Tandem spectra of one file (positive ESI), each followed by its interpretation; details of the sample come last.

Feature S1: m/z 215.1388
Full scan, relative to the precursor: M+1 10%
**0-10%** 215.1392 [C10H19N2O3+ (precursor)] / 72.0806
**40-100%** 70.0650 [C4H8N+]
-> Likely H-Pro-Val-OH, CC(C)C(NC(=O)C1CCCN1)C(=O)O or a close isomer (C10H18N2O3, [M+H]+). Likely class: Carboxylic acids and derivatives. Observed at 17.4 min. Collision energy 50.
Chance of each structure for C10H18N2O3 [M+H]+: H-Pro-Val-OH, CC(C)C(NC(=O)C1CCCN1)C(=O)O (78%); other (22%)

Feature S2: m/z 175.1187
**10-40%** 130.8746 / 60.0555 / 53.9693
**40-100%** 112.0758 / 84.0809 [C5H10N+ (loss of CH5N3O2)] / 70.0651 [C4H8N+]
-> Likely Arginine, NC(N)=NCCCC(N)C(=O)O (C6H14N4O2, [M+H]+). Likely class: Carboxylic acids and derivatives. The spectrum may be mixed. Observed at 17.4 min. Collision energy 50.
Chance of each structure for C6H14N4O2 [M+H]+: Arginine, NC(N)=NCCCC(N)C(=O)O (73%); other (27%)

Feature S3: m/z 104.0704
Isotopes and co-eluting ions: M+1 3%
**0-10%** 104.0708 [C4H10NO2+ (precursor)] / 87.0443 [C4H7O2+ (loss of NH3)] / 74.0603 [C3H8NO+ (loss of CH2O)] / 58.0651 [C3H8N+ (loss of CH2O2)] / 57.0334 [C3H5O+ (loss of CH5NO)]
**40-100%** 61.0106 / 56.0494 [C3H6N+ (loss of CH4O2)]
-> Likely formula C4H9NO2 ([M+H]+, ion C4H10NO2+). Observed at 17.4 min. Collision energy 50.
Chance of each structure for C4H9NO2 [M+H]+: (3-aminooxetan-3-yl)methanol, NC1(CO)COC1 (11%); other (89%)

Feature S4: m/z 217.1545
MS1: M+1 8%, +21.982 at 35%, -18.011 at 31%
**10-40%** 84.0806 [C5H10N+] / 55.0542 [C4H7+]
**40-100%** 72.0807 [C4H10N+] / 70.0651 [C4H8N+]
-> Likely formula C10H20N2O3 ([M+H]+, ion C10H21N2O3+). Observed at 17.4 min. Collision energy 50.
Chance of each structure for C10H20N2O3 [M+H]+: Valylvaline, CC(C)C(N)C(=O)NC(C(=O)O)C(C)C (13%); other (87%)

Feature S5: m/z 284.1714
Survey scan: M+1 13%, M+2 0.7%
**0-10%** 249.1358 / 231.1233 / 129.1024 / 95.0599 [C5H7N2+] / 93.0448 [C5H5N2+] / 83.0603 [C4H7N2+] / 56.0495
**40-100%** 156.0767 [C6H10N3O2+] / 110.0712 [C5H8N3+] / 84.0807 [C5H10N+]
-> Likely lysylhistidine, NCCCCC(N)C(=O)NC(Cc1cnc[nH]1)C(=O)O or a close isomer (C12H21N5O3, [M+H]+). Likely class: Carboxylic acids and derivatives. Observed at 17.4 min. Collision energy 50.
Chance of each structure for C12H21N5O3 [M+H]+: lysylhistidine, NCCCCC(N)C(=O)NC(Cc1cnc[nH]1)C(=O)O (72%); other (28%)

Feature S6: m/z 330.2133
**10-40%** 225.1730 / 80.0458
**40-100%** 84.0804 [C5H10N+] / 70.0652 [C4H8N+]
-> Likely formula C14H27N5O4 ([M+H]+, ion C14H28N5O4+). This scan alone may not settle the call. Observed at 17.4 min. Collision energy 50.

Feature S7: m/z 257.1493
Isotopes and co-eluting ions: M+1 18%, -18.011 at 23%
**0-10%** 188.0658 / 70.9517
**10-40%** 248.0353 / 98.0599 [C5H8NO+] / 84.0807 [C5H10N+] / 70.0651 [C4H8N+]
**40-100%** 98.0963 [C6H12N+]
-> Likely formula C12H20N2O4 ([M+H]+, ion C12H21N2O4+). Likely class: Carboxylic acids and derivatives. Observed at 17.4 min. Collision energy 50.
Chance of each structure for C12H20N2O4 [M+H]+: CCC(C)C(NC(=O)CN1CCCC1=O)C(=O)O (10%); CC(C)CC(NC(=O)C1CCCN1C=O)C(=O)O (in silico) (6%); CCC(C)C(NC(=O)C1CCCN1C=O)C(=O)O (in silico) (5%); CC(C)CC(NC(=O)CN1CCCC1=O)C(=O)O (3%); other (76%)

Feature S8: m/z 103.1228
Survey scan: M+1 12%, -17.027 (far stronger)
**10-40%** 77.0387 / 41.0220
**40-100%** 86.0963 [C5H12N+ (loss of NH3)]
-> Likely formula C5H14N2 ([M+H]+, ion C5H15N2+). Likely class: Organonitrogen compounds. Observed at 17.4 min. Collision energy 50.
Chance of each structure for C5H14N2 [M+H]+: Cadaverine, NCCCCCN (34%); Dimethylaminopropylamine, CN(C)CCCN (6%); N-Isopropylethylenediamine, CC(C)NCCN (4%); other (56%)

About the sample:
Mass spectrometer: Thermo Orbitrap Exploris 240
Sample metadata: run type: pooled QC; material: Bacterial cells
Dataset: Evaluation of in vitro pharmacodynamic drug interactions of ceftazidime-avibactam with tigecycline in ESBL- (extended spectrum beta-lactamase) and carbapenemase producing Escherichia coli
